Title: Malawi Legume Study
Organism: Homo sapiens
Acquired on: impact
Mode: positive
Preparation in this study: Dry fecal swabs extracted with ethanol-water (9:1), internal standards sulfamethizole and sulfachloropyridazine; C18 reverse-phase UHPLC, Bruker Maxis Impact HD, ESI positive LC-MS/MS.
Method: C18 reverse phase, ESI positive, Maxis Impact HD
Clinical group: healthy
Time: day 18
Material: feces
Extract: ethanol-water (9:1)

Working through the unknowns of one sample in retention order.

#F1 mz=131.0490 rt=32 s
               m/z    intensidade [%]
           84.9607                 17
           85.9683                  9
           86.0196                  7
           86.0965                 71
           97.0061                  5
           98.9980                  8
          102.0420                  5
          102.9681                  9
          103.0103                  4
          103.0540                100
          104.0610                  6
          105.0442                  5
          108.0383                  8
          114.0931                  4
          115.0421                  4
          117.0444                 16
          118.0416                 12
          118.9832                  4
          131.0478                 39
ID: Precursor loses CO to 103.0540. By mass alone: 117.0444 C7H5N2+, 103.0540 C8H7+.

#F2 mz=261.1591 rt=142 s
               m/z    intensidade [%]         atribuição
           98.9768                  4
           99.0463                  4
          102.0360                  5
          108.0541                  6
          112.9932                  5
          134.0679                  4
          142.0681                  4
          143.0697                  5
          157.0946                  4
          160.0767                 34 C10H10NO+ loss of C5H11NO
          161.0879                  5
          162.0880                  8
          163.9861                  4
          166.9781                  4
          179.0733                  4
          201.0608                  4
          202.0880                100 C12H12NO2+ loss of C3H9N
          203.0892                 28
          204.0946                 10
          216.1046                  4
          219.0175                  5
          226.0456                  4
          237.0214                  4
          239.0049                  4
          251.0600                  4
          255.9608                  4
          256.9883                  7
          257.0082                  6
ID: Ion C15H21N2O2+, likely [M+H]+ of C15H20N2O2; structure open. Confidence 0.79.

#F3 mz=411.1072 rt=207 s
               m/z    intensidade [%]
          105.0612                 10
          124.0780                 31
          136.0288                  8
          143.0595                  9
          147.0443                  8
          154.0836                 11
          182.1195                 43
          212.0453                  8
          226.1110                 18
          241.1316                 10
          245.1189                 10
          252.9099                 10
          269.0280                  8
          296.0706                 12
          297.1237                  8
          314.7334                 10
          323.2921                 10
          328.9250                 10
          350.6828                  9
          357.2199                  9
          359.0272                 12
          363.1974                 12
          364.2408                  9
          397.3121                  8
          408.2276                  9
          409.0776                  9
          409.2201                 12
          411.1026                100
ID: Tentative composition C20H20NaO8+. This ion alone may not settle the call. Much of the strong signal is not assigned to this ion.
